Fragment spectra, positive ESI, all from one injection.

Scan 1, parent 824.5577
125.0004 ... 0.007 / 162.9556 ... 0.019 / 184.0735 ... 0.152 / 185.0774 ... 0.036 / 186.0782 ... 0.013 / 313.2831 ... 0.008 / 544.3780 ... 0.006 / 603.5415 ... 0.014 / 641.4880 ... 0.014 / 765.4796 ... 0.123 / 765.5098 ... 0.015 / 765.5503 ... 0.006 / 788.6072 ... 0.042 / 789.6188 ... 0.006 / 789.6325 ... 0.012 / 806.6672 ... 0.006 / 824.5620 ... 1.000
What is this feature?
Best ion formula, uncertain: C44H84KNO8P+. Another ion of the same compound would help confirm this. RT 6.9 min.

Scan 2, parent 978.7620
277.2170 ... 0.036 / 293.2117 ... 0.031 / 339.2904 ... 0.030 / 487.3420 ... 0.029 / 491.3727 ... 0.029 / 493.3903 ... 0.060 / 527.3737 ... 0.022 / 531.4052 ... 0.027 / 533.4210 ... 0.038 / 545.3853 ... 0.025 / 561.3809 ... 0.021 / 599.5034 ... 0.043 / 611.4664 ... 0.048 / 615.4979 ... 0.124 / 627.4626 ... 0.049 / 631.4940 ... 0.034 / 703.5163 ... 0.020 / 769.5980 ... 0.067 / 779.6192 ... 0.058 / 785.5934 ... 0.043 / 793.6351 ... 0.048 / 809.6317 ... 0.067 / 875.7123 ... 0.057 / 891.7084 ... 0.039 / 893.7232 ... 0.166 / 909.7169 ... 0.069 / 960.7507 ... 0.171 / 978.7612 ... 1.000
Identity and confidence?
Mass differences fit H2O to 960.7507. RT 7.1 min.

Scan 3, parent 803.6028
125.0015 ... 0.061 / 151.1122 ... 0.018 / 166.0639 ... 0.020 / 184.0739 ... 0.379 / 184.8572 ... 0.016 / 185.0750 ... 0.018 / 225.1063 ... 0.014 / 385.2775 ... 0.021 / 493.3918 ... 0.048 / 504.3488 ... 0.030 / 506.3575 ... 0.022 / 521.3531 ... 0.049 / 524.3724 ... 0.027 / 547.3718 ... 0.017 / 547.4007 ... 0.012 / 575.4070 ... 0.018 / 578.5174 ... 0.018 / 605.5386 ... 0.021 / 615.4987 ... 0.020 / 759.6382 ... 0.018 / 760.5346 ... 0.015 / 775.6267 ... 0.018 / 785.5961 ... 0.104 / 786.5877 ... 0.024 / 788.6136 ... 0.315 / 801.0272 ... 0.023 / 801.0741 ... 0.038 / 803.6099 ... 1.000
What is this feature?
Best ion formula, uncertain: C47H84N2O6P+. RT 7.2 min.
Peak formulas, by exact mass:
  151.1122 C10H15O+
  166.0639 C5H13NO3P+
  184.0739 C5H15NO4P+
  521.3531 C29H50N2O4P+
  785.5961 C47H82N2O5P+
  803.6099 precursor

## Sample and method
Source given for the study: Homo sapiens/Rattus norvegicus
Study design: Plasma from obese breast cancer survivors in a clinical weight loss study (low carbohydrate or low fat diet) was profiled by LC-MS, alongside rat plasma and mammary fat pad tissue from a parallel weight loss model.
Run details: method: QTOF positive mode
Title: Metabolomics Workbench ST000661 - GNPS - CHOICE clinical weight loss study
